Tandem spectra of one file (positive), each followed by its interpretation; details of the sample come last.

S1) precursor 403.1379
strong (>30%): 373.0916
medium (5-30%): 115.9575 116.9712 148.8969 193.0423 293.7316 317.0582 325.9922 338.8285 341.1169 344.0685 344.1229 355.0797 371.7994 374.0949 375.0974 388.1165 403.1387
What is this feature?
Ion C21H23O8+, likely [M+H]+ of C21H22O8; structure open. Likely class: Flavonoids. (p = 0.88). Retention 4.9 min.
Ranked candidates for C21H22O8 [M+H]+: Nobiletin, COc1ccc(-c2cc(=O)c3c(OC)c(OC)c(OC)c(OC)c3o2)cc1OC (0.13) | Hexamethylquercetagetin, COc1ccc(-c2oc3cc(OC)c(OC)c(OC)c3c(=O)c2OC)cc1OC (0.08) | COc1ccc(OC)c(-c2cc(=O)c3c(OC)c(OC)c(OC)c(OC)c3o2)c1 (0.07) | something else (0.72)
Assigned peaks: 403.1387 C21H23O8+ (precursor) | 388.1165 C20H20O8+• | 373.0916 C19H17O8+ (loss of C2H6)

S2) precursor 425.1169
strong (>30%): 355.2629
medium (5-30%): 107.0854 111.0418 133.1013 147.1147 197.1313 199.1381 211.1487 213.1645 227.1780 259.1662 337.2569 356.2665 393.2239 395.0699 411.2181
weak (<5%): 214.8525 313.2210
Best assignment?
Small ions: 133.1013 C10H13+, 107.0854 C8H11+. No confident formula. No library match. Retention 4.9 min.

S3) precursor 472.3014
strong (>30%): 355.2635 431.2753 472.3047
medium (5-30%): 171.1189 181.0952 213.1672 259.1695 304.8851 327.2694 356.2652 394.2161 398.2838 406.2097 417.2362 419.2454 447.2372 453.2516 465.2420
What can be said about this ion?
Likely glycodeoxycholic acid, CC(CCC(=O)NCC(=O)O)C1CCC2C3CCC4CC(O)CCC4(C)C3CC(O)C12C or a close isomer (C26H43NO5, [M+Na]+). This scan alone may not settle the call. (p = 0.74). Retention 5.0 min.
Ranked candidates for C26H43NO5 [M+Na]+: glycodeoxycholic acid, CC(CCC(=O)NCC(=O)O)C1CCC2C3CCC4CC(O)CCC4(C)C3CC(O)C12C (0.28) | Glycohyodeoxycholic acid, CC(CCC(=O)NCC(=O)O)C1CCC2C3CC(O)C4CC(O)CCC4(C)C3CCC12C (0.04) | CC(CCC(=O)O)C1CCC2C3CCC4CC(OC(=O)CN)CCC4(C)C3CC(O)C12C (0.04) | something else (0.64)
Assigned peaks: 472.3047 C26H43NNaO5+ (precursor) | 431.2753 C24H40NaO5+ (loss of C2H3N) | 398.2838 C26H38O3+• | 327.2694 C23H35O+ | 259.1695 C17H23O2+

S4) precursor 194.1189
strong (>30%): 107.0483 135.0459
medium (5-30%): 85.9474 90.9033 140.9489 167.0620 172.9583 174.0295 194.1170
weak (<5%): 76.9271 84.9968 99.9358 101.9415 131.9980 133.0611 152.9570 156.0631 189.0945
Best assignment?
Ion formula C11H16NO2+; adduct and structure open. This scan alone may not settle the call. Some main peaks are unassigned, so the spectrum may be mixed. Retention 5.0 min.

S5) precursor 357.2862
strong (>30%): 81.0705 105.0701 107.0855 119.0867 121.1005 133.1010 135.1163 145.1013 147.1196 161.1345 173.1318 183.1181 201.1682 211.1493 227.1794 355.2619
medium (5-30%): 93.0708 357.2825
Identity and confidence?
Small ions: 145.1013 C11H13+, 135.1163 C10H15+, 133.1010 C10H13+, 119.0867 C9H11+, 107.0855 C8H11+, 105.0701 C8H9+, 93.0708 C7H9+, 81.0705 C6H9+. No confident formula. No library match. Retention 5.0 min.

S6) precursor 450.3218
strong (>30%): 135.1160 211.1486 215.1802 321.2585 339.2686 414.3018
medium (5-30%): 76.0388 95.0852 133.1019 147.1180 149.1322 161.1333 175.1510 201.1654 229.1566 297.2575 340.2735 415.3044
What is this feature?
[M+H]+ of C26H43NO5, probably Glycoursodeoxycholic acid, CC(CCC(=O)NCC(=O)O)C1CCC2C3C(O)CC4CC(O)CCC4(C)C3CCC12C. Likely class: Steroids and steroid derivatives. (p = 0.81). Retention 5.1 min.
Ranked candidates for C26H43NO5 [M+H]+: Glycoursodeoxycholic acid, CC(CCC(=O)NCC(=O)O)C1CCC2C3C(O)CC4CC(O)CCC4(C)C3CCC12C (0.81) | glycodeoxycholic acid, CC(CCC(=O)NCC(=O)O)C1CCC2C3CCC4CC(O)CCC4(C)C3CC(O)C12C (0.03) | something else (0.16)
Assigned peaks: 414.3018 C26H40NO3+ (loss of 2 H2O) | 339.2686 C24H35O+ | 321.2585 C24H33+ | 297.2575 C22H33+ | 215.1802 C16H23+ | 211.1486 C16H19+ | 201.1654 C15H21+ | 161.1333 C12H17+ | 149.1322 C11H17+ | 147.1180 C11H15+ | 133.1019 C10H13+ | 95.0852 C7H11+ | 76.0388 C2H6NO2+

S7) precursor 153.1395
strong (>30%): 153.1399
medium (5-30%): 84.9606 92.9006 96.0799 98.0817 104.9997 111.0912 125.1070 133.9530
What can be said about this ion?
Ion formula C9H17N2+; adduct and structure open. Retention 5.3 min.

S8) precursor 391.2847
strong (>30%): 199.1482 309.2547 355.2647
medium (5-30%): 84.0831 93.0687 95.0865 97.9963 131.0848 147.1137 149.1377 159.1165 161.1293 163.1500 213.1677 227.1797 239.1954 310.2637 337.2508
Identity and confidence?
Ion formula C24H39O4+; adduct and structure open. Retention 5.5 min.

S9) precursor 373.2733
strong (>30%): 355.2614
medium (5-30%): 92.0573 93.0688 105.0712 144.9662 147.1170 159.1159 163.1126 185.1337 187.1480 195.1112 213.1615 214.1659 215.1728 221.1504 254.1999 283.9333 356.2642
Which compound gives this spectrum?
Ion formula C24H37O3+; adduct and structure open. Retention 5.6 min.

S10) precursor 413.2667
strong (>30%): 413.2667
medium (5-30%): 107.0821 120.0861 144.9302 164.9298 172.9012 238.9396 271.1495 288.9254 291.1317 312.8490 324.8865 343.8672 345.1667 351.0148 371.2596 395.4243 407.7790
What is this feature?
Best ion formula, uncertain: C24H38NaO4+. This scan alone may not settle the call. Retention 5.7 min.

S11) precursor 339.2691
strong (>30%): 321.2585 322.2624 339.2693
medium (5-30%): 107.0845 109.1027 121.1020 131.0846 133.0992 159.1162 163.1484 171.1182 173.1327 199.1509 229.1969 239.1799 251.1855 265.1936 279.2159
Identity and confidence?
Best ion formula, uncertain: C24H35O+. Retention 6.0 min.

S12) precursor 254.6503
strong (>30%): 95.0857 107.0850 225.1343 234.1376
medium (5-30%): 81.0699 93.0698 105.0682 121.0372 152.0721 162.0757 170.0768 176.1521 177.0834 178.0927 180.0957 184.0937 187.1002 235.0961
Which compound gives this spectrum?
No confident formula. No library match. Retention 6.0 min.

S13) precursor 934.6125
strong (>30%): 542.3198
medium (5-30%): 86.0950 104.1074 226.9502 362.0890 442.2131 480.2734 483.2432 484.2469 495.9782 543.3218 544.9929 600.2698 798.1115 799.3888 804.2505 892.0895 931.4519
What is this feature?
Best ion formula, uncertain: C50H90NNaO11P+. This ion alone may not settle the call. (p = 0.71). Retention 6.0 min.
Assigned peaks: 362.0890 C17H16NO8+ | 104.1074 C5H14NO+

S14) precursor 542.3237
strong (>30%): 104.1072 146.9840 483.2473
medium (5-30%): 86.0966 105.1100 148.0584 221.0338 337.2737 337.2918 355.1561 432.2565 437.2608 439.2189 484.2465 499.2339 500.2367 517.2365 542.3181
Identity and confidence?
Probably LPC 18:2, C26H50NO7P, as [M+Na]+. This ion alone may not settle the call. (p = 0.80). Retention 6.0 min.
Assigned peaks: 542.3181 C26H50NNaO7P+ (precursor) | 484.2465 C22H40NNaO7P+ (loss of C4H10) | 483.2473 C23H41NaO7P+ (loss of C3H9N) | 337.2918 C25H37+ | 146.9840 C4H4O4P+ | 104.1072 C5H14NO+ | 86.0966 C5H12N+

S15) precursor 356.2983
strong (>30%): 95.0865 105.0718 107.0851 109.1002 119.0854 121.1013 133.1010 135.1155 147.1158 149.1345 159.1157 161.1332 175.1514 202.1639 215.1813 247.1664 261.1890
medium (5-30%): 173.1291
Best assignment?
Small ions: 133.1010 C10H13+, 121.1013 C9H13+, 119.0854 C9H11+, 107.0851 C8H11+, 95.0865 C7H11+. No confident formula. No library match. Retention 6.1 min.

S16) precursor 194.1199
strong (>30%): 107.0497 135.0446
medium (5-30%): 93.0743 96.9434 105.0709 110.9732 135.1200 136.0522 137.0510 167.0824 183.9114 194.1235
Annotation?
Best ion formula, uncertain: C11H16NO2+. (p = 0.79). Retention 6.1 min.
Assigned peaks: 135.0446 C8H7O2+ (loss of C3H9N) | 107.0497 C7H7O+ (loss of C4H9NO) | 105.0709 C8H9+ (loss of C3H7NO2)

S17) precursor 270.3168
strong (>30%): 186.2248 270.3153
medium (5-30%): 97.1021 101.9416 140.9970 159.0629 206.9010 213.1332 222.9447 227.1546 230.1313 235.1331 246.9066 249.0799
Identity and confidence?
Ion formula C18H40N+; adduct and structure open. This scan alone may not settle the call. Retention 6.2 min.

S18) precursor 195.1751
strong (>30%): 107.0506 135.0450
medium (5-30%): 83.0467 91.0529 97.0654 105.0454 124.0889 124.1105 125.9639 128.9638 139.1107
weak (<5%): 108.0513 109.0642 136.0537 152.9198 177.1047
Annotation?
Ion formula C13H23O+; adduct and structure open. This scan alone may not settle the call. Retention 6.2 min.

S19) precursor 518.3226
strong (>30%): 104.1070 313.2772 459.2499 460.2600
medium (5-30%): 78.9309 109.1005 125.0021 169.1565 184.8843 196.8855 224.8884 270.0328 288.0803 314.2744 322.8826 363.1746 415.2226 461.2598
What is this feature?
Probably LPC 16:0, C24H50NO7P, as [M+Na]+. (p = 0.89). Retention 6.2 min.
Assigned peaks: 459.2499 C21H41NaO7P+ (loss of C3H9N) | 415.2226 C19H37NaO6P+ | 313.2772 C22H35N+• | 109.1005 C8H13+ | 104.1070 C5H14NO+

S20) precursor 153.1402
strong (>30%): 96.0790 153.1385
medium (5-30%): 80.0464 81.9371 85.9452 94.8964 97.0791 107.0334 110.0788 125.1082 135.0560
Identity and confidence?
Mass differences fit C2H4 to 125.1082. Small ions: 125.1082 C7H13N2+. No confident formula. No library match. Retention 6.2 min.

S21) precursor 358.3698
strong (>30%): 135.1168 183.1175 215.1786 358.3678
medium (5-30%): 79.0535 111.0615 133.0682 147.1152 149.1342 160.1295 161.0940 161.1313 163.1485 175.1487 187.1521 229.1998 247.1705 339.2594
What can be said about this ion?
Best ion formula, uncertain: C22H48NO2+. This scan alone may not settle the call. Some main peaks are unassigned, so the spectrum may be mixed. Retention 6.3 min.

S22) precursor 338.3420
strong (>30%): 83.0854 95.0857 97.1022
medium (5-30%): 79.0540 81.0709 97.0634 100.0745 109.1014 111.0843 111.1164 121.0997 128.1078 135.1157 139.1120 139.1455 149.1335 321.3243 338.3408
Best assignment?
Ion C22H44NO+, likely [M+H]+ of C22H43NO; structure open. Likely class: Fatty Acyls. (p = 0.89). Retention 6.3 min.
Assigned peaks: 338.3408 C22H44NO+ (precursor) | 149.1335 C11H17+ | 139.1120 C9H15O+ | 128.1078 C7H14NO+ | 111.1164 C8H15+ | 109.1014 C8H13+ | 97.1022 C7H13+ | 95.0857 C7H11+ | 83.0854 C6H11+ | 81.0709 C6H9+ | 79.0540 C6H7+

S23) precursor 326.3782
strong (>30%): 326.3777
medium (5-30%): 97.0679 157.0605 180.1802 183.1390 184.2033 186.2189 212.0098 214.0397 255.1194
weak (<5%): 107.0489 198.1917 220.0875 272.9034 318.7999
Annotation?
Best ion formula, uncertain: C22H48N+. Retention 6.3 min.

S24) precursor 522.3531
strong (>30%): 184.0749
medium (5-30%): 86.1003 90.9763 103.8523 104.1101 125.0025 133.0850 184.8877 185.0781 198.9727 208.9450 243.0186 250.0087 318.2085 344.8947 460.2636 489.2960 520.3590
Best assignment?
Best ion formula, uncertain: C26H53NO7P+. Likely class: Glycerophospholipids. (p = 0.80). Retention 6.4 min.
Assigned peaks: 184.0749 C5H15NO4P+

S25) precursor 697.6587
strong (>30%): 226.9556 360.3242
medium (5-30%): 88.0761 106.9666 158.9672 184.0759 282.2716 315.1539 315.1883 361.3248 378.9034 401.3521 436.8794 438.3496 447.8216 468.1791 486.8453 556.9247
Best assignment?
Ion formula C44H86N2NaO2+; adduct and structure open. This scan alone may not settle the call. (p = 0.96). Retention 6.4 min.
Assigned peaks: 401.3521 C24H46N2NaO+ | 360.3242 C22H43NNaO+ | 88.0761 C4H10NO+

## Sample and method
Species: Prevotella amnii
Acquired on: maXis
Preparation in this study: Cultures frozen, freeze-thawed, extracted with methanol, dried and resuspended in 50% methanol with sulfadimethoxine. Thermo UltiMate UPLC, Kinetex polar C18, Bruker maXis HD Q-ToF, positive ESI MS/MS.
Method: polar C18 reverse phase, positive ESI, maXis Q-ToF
Time: 72 h anaerobic incubation
Extract: methanol
Medium: fecal culture medium with bile salts
Strain: Prevotella amnii CRIS 21A_A
Material: bacterial culture
Data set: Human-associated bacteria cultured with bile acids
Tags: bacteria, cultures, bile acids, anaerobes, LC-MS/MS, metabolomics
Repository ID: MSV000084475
